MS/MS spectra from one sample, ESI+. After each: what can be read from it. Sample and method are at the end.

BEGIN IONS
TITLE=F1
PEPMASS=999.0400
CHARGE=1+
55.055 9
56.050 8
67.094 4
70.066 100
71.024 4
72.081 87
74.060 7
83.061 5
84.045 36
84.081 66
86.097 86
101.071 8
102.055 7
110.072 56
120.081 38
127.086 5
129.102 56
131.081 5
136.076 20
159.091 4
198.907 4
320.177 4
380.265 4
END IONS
Low-mass fragments fit 129.102 C6H13N2O+, 120.081 C8H10N+, 102.055 C4H8NO2+, 101.071 C4H9N2O+, 86.097 C5H12N+, 84.081 C5H10N+, 84.045 C4H6NO+, 74.060 C3H8NO+, 72.081 C4H10N+, 70.066 C4H8N+, 56.050 C3H6N+, 55.055 C4H7+. tR 4.6 min.

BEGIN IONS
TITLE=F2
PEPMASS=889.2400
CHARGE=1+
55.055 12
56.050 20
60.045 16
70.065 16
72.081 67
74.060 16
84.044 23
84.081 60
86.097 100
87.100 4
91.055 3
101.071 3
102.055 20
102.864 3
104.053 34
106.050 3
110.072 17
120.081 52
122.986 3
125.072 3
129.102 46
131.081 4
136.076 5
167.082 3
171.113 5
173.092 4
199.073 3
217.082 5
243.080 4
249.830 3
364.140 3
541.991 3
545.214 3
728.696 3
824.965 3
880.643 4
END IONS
Low-mass fragments fit 120.081 C8H10N+, 102.055 C4H8NO2+, 86.097 C5H12N+, 84.081 C5H10N+, 84.044 C4H6NO+, 74.060 C3H8NO+, 72.081 C4H10N+, 70.065 C4H8N+, 60.045 C2H6NO+, 56.050 C3H6N+, 55.055 C4H7+. tR 4.4 min.

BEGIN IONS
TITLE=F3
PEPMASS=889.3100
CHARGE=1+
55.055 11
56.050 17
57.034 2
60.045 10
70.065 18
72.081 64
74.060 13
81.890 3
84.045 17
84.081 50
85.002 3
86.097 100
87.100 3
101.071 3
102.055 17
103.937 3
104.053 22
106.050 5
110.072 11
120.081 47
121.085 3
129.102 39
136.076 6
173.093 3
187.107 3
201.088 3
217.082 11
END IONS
Low-mass fragments fit 136.076 C8H10NO+, 120.081 C8H10N+, 110.072 C5H8N3+, 106.050 C3H8NO3+, 102.055 C4H8NO2+, 86.097 C5H12N+, 84.081 C5H10N+, 84.045 C4H6NO+, 74.060 C3H8NO+, 72.081 C4H10N+, 70.065 C4H8N+, 60.045 C2H6NO+, 56.050 C3H6N+, 55.055 C4H7+. tR 4.5 min.

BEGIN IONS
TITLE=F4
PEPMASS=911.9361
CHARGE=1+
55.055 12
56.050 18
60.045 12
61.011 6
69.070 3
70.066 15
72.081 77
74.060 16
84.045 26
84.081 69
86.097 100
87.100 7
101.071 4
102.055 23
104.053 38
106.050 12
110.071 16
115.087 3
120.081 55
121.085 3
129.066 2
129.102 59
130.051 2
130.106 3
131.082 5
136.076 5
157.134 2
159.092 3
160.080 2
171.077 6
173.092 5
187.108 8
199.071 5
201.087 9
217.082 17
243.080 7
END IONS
Low-mass fragments fit 171.077 C7H11N2O3+, 120.081 C8H10N+, 110.071 C5H8N3+, 106.050 C3H8NO3+, 102.055 C4H8NO2+, 86.097 C5H12N+, 84.081 C5H10N+, 84.045 C4H6NO+, 74.060 C3H8NO+, 72.081 C4H10N+, 70.066 C4H8N+, 60.045 C2H6NO+, 56.050 C3H6N+, 55.055 C4H7+. tR 4.8 min.

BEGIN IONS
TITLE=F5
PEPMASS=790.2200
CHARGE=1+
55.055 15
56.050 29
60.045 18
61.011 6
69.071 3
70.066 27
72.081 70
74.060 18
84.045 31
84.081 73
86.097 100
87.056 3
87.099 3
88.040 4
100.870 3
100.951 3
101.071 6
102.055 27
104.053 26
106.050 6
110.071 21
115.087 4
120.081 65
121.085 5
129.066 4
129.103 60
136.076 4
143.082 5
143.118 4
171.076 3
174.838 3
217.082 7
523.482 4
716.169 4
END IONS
Low-mass fragments fit 129.103 C6H13N2O+, 120.081 C8H10N+, 110.071 C5H8N3+, 106.050 C3H8NO3+, 102.055 C4H8NO2+, 101.071 C4H9N2O+, 86.097 C5H12N+, 84.081 C5H10N+, 84.045 C4H6NO+, 74.060 C3H8NO+, 72.081 C4H10N+, 70.066 C4H8N+, 60.045 C2H6NO+, 56.050 C3H6N+, 55.055 C4H7+. tR 5.3 min.

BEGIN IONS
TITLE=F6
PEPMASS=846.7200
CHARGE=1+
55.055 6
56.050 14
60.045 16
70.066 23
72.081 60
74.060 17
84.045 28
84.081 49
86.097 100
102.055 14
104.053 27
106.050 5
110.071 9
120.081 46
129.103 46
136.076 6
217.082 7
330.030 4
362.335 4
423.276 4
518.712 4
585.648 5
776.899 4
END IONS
Low-mass fragments fit 136.076 C8H10NO+, 129.103 C6H13N2O+, 120.081 C8H10N+, 110.071 C5H8N3+, 102.055 C4H8NO2+, 86.097 C5H12N+, 84.081 C5H10N+, 84.045 C4H6NO+, 74.060 C3H8NO+, 72.081 C4H10N+, 70.066 C4H8N+, 60.045 C2H6NO+, 56.050 C3H6N+, 55.055 C4H7+. tR 11.9 min.

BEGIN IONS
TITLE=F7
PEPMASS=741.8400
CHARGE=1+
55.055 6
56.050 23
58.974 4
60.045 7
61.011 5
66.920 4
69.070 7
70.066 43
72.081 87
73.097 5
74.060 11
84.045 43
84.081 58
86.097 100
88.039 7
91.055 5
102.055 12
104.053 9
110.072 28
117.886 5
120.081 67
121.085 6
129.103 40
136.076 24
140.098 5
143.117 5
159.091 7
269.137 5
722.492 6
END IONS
Low-mass fragments fit 159.091 C10H11N2+, 129.103 C6H13N2O+, 120.081 C8H10N+, 110.072 C5H8N3+, 102.055 C4H8NO2+, 91.055 C7H7+, 88.039 C3H6NO2+, 86.097 C5H12N+, 84.081 C5H10N+, 84.045 C4H6NO+, 74.060 C3H8NO+, 72.081 C4H10N+, 70.066 C4H8N+, 69.070 C5H9+, 60.045 C2H6NO+, 56.050 C3H6N+, 55.055 C4H7+. tR 5.3 min.

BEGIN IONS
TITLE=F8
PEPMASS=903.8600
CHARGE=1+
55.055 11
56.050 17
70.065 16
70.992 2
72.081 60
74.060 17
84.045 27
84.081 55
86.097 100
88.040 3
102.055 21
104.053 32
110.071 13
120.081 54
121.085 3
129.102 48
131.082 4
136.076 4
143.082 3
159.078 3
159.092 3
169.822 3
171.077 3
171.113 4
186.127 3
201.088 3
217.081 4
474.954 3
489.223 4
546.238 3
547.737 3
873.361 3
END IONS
Low-mass fragments fit 129.102 C6H13N2O+, 120.081 C8H10N+, 110.071 C5H8N3+, 102.055 C4H8NO2+, 86.097 C5H12N+, 84.081 C5H10N+, 84.045 C4H6NO+, 74.060 C3H8NO+, 72.081 C4H10N+, 70.065 C4H8N+, 56.050 C3H6N+, 55.055 C4H7+. tR 4.3 min.

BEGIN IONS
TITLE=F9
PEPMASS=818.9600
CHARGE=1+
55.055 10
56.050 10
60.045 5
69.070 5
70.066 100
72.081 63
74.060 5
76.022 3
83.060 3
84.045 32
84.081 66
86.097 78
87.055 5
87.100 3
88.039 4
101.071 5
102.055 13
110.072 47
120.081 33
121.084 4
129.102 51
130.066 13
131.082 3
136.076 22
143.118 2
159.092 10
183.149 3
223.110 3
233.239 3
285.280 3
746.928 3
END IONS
Low-mass fragments fit 159.092 C10H11N2+, 130.066 C9H8N+, 120.081 C8H10N+, 110.072 C5H8N3+, 102.055 C4H8NO2+, 87.055 C3H7N2O+, 86.097 C5H12N+, 84.081 C5H10N+, 84.045 C4H6NO+, 72.081 C4H10N+, 70.066 C4H8N+, 60.045 C2H6NO+, 56.050 C3H6N+, 55.055 C4H7+. tR 4.6 min.

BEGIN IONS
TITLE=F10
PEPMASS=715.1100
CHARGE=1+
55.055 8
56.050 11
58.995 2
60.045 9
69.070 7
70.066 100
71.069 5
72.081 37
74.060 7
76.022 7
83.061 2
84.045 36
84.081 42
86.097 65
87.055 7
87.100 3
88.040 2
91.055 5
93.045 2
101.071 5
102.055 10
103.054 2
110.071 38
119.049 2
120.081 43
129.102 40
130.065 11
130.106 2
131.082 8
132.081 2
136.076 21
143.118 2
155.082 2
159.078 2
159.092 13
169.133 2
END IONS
Low-mass fragments fit 159.092 C10H11N2+, 131.082 C5H11N2O2+, 130.065 C9H8N+, 120.081 C8H10N+, 110.071 C5H8N3+, 102.055 C4H8NO2+, 87.055 C3H7N2O+, 86.097 C5H12N+, 84.081 C5H10N+, 84.045 C4H6NO+, 74.060 C3H8NO+, 72.081 C4H10N+, 70.066 C4H8N+, 69.070 C5H9+, 60.045 C2H6NO+, 56.050 C3H6N+, 55.055 C4H7+. tR 4.9 min.

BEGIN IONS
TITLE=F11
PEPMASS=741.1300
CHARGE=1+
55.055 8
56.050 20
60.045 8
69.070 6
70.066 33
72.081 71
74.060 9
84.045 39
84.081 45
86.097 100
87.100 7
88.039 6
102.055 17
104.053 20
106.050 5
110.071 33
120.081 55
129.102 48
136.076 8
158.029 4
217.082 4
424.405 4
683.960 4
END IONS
Low-mass fragments fit 120.081 C8H10N+, 110.071 C5H8N3+, 102.055 C4H8NO2+, 88.039 C3H6NO2+, 86.097 C5H12N+, 84.081 C5H10N+, 84.045 C4H6NO+, 74.060 C3H8NO+, 72.081 C4H10N+, 70.066 C4H8N+, 69.070 C5H9+, 60.045 C2H6NO+, 56.050 C3H6N+, 55.055 C4H7+. tR 5.4 min.

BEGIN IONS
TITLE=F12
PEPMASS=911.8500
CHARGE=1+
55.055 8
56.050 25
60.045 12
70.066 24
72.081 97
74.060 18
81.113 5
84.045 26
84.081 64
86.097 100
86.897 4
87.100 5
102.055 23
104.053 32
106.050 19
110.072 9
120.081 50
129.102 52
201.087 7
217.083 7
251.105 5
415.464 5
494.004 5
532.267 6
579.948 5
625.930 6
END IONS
Low-mass fragments fit 120.081 C8H10N+, 106.050 C3H8NO3+, 102.055 C4H8NO2+, 86.097 C5H12N+, 84.081 C5H10N+, 84.045 C4H6NO+, 74.060 C3H8NO+, 72.081 C4H10N+, 70.066 C4H8N+, 60.045 C2H6NO+, 56.050 C3H6N+, 55.055 C4H7+. tR 12.0 min.

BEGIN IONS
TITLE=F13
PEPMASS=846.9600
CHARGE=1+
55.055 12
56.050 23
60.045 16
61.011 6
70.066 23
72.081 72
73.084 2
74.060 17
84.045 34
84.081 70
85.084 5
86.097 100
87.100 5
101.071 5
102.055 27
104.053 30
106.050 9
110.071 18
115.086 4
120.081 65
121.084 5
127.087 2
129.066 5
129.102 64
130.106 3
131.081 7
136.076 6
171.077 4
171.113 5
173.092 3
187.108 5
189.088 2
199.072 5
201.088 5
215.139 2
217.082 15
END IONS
Low-mass fragments fit 131.081 C5H11N2O2+, 129.066 C5H9N2O2+, 120.081 C8H10N+, 110.071 C5H8N3+, 106.050 C3H8NO3+, 102.055 C4H8NO2+, 86.097 C5H12N+, 84.081 C5H10N+, 84.045 C4H6NO+, 74.060 C3H8NO+, 72.081 C4H10N+, 70.066 C4H8N+, 60.045 C2H6NO+, 56.050 C3H6N+, 55.055 C4H7+. tR 4.8 min.

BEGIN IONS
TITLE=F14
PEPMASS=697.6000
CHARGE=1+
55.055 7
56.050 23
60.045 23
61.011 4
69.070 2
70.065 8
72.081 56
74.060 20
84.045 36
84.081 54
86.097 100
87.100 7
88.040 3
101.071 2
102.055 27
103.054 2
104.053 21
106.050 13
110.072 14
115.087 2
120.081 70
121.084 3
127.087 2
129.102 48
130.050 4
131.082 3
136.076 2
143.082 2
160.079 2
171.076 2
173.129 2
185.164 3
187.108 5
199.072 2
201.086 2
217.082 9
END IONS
Low-mass fragments fit 120.081 C8H10N+, 106.050 C3H8NO3+, 102.055 C4H8NO2+, 86.097 C5H12N+, 84.081 C5H10N+, 84.045 C4H6NO+, 74.060 C3H8NO+, 72.081 C4H10N+, 70.065 C4H8N+, 60.045 C2H6NO+, 56.050 C3H6N+, 55.055 C4H7+. tR 4.4 min.

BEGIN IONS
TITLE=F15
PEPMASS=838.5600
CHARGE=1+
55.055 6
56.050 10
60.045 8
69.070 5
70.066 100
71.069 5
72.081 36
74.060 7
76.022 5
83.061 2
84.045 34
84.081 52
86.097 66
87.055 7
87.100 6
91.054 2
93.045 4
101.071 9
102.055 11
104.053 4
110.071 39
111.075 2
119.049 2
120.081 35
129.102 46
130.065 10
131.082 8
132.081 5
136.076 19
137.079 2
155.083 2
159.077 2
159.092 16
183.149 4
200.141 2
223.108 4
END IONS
Low-mass fragments fit 159.092 C10H11N2+, 136.076 C8H10NO+, 132.081 C9H10N+, 131.082 C5H11N2O2+, 130.065 C9H8N+, 120.081 C8H10N+, 110.071 C5H8N3+, 102.055 C4H8NO2+, 101.071 C4H9N2O+, 87.055 C3H7N2O+, 86.097 C5H12N+, 84.081 C5H10N+, 84.045 C4H6NO+, 74.060 C3H8NO+, 72.081 C4H10N+, 70.066 C4H8N+, 60.045 C2H6NO+, 56.050 C3H6N+, 55.055 C4H7+. tR 4.8 min.

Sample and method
Organism: Mus musculus
Acquired on: Q Exactive
Sample metadata: method: reverse phase C18, positive ESI, Q Exactive; extract: methanol-water (1:1)
Title: ABX 3D Mouse Plates 1-16
Tags: 3DMouse
MassIVE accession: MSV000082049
